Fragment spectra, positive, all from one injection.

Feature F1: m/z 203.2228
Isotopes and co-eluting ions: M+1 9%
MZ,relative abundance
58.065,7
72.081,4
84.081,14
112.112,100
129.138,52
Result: Composition C10H27N4+; not identified further. Some main peaks are unassigned, so the spectrum may be mixed. It comes off at 916 s. CE 40.

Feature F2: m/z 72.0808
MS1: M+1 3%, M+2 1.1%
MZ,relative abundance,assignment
53.039,3,
55.055,92,C4H7+ loss of NH3
56.050,5,C3H6N+ loss of CH4
57.058,29,
72.081,100,C4H10N+ precursor
Result: Composition C4H10N+; not identified further. Estimated probability 1.00. It comes off at 871 s. CE 40.

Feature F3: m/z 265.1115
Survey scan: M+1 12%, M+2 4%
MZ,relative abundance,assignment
81.045,8,C4H5N2+ loss of C8H12N2OS
122.071,100,C6H8N3+ loss of C6H9NOS
144.048,23,C6H10NOS+ loss of C6H7N3
Result: Composition C12H17N4OS+; not identified further. Estimated probability 1.00. It comes off at 637 s. CE 40.

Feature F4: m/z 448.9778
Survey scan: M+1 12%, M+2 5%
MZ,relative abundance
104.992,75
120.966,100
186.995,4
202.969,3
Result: Probably not a sample metabolite as such: salt cluster ion, C10H15O10Na5K+. Estimated probability 0.76. It comes off at 659 s. CE 40.

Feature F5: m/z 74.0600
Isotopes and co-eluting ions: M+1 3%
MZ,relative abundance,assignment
56.050,100,C3H6N+ loss of H2O
57.034,70,C3H5O+ loss of NH3
57.070,4,
74.060,81,C3H8NO+ precursor
Result: Likely formula C3H7NO ([M+H]+, ion C3H8NO+). Estimated probability 0.92. It comes off at 588 s. CE 40.
Possible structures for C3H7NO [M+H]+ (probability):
- Aminoacetone, CC(=O)CN, p=0.32
- something else, p=0.68

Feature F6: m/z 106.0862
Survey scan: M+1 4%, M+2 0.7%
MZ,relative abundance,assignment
70.065,89,C4H8N+ loss of 2 H2O
88.076,100,C4H10NO+ loss of H2O
106.086,83,C4H12NO2+ precursor
Result: [M+H]+ of C4H11NO2, probably Diethanolamine, OCCNCCO. Likely class: Organonitrogen compounds. Estimated probability 0.87. It comes off at 613 s. CE 40.
Possible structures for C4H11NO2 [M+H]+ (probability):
- Diethanolamine, OCCNCCO, p=0.87
- something else, p=0.13

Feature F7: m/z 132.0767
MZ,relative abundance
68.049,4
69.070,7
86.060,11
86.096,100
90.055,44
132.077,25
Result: Composition C4H10N3O2+; not identified further. Some main peaks are unassigned, so the spectrum may be mixed. The spectrum may be mixed. It comes off at 592 s. CE 40.

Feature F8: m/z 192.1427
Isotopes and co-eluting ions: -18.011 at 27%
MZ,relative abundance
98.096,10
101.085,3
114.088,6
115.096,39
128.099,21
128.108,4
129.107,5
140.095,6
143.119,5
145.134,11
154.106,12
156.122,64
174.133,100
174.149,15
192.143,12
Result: Losses from the precursor: H2O to 174.133, 2 H2O to 156.122. It comes off at 912 s. CE 40.

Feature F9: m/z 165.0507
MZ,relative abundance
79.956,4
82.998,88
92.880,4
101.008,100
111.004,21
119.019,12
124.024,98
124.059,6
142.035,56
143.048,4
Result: Probably not a sample metabolite as such: magnesium adduct ion, MgC6H9N2O2+. Estimated probability 0.87. It comes off at 610 s. CE 40.

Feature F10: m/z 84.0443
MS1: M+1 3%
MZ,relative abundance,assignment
56.050,23,C3H6N+ loss of CO
84.044,100,C4H6NO+ precursor
Result: Likely formula C4H5NO ([M+H]+, ion C4H6NO+). Estimated probability 0.80. It comes off at 580 s. CE 40.

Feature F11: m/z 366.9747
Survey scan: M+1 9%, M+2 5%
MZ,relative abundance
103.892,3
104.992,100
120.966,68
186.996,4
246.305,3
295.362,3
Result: Probably not a sample metabolite as such: salt cluster ion, C6H12O10PNa4+. Estimated probability 0.93. It comes off at 754 s. CE 40.

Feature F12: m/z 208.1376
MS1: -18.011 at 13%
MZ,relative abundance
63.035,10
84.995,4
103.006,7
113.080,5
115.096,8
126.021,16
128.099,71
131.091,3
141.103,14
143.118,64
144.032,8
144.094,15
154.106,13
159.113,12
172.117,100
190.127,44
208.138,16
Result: Losses from the precursor: H2O to 190.127, 2 H2O to 172.117, 3 H2O to 154.106. It comes off at 595 s. CE 40.

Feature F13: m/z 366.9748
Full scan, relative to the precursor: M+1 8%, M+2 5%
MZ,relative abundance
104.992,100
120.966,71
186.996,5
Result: Probably not a sample metabolite as such: salt cluster ion, C6H12O10PNa4+. Estimated probability 0.93. It comes off at 701 s. CE 40.

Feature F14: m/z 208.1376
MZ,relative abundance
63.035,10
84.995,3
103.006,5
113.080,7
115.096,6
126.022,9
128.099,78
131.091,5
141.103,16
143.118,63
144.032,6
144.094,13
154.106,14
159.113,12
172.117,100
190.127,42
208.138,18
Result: Losses from the precursor: H2O to 190.127, 2 H2O to 172.117, 3 H2O to 154.106. It comes off at 843 s. CE 40.

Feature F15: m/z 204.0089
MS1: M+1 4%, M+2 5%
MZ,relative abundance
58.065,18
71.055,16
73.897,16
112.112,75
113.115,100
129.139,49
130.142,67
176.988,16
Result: Unassigned. It comes off at 615 s. CE 40.

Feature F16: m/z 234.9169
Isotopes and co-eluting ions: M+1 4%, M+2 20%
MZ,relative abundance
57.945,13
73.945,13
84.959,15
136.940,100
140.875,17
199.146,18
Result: Likely inorganic or metal-containing ion. Estimated probability 0.65. It comes off at 633 s. CE 40.

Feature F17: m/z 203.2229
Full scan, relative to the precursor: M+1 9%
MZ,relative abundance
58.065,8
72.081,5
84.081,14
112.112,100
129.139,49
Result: Composition C10H27N4+; not identified further. Some main peaks are unassigned, so the spectrum may be mixed. It comes off at 851 s. CE 40.

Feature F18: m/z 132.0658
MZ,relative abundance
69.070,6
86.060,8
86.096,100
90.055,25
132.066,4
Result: Likely formula C5H9NO3 ([M+H]+, ion C5H10NO3+). Some main peaks are unassigned, so the spectrum may be mixed. The spectrum may be mixed. It comes off at 585 s. CE 40.

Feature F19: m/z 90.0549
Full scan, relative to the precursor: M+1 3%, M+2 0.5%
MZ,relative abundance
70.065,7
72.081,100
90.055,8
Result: Composition C3H8NO2+; not identified further. Possibly formed in the source. Some main peaks are unassigned, so the spectrum may be mixed. It comes off at 600 s. CE 40.

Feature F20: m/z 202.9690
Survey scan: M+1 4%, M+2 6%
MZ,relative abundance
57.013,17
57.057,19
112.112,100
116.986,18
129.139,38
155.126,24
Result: Not annotated. It comes off at 712 s. CE 40.

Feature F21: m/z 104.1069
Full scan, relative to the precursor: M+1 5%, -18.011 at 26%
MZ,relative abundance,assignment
58.065,5,C3H8N+ loss of C2H6O
59.073,1,
60.081,16,C3H10N+ loss of C2H4O
104.107,100,C5H14NO+ precursor
Result: Tentatively Choline, C[N+](C)(C)CCO (C5H14NO, [M]+). Likely class: Organonitrogen compounds. Estimated probability 0.57. It comes off at 587 s. CE 40.
Possible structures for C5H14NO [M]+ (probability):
- Choline, C[N+](C)(C)CCO, p=0.57
- something else, p=0.43

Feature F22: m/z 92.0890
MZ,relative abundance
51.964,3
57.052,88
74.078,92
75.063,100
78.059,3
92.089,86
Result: Losses from the precursor: NH3 to 75.063, H2O to 74.078, H2O + NH3 to 57.052. It comes off at 868 s. CE 40.

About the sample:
Species: Mus musculus
Acquired on: Thermo Q Exactive Orbitrap
Run details: extract: 80% methanol; treatment: none (no isotopic labeling); strain: Rx-GFP knock-in EB5 embryonic stem cell line; genotype: wild type; material: embryonic stem cell derived eye organoids; chromatography: HILIC; XBridge BEH Amide (100 x 3.0mm, 3.5um)
Data set: Natural abundance of isotopic metabolite detection in mouse eye orgnaoids.
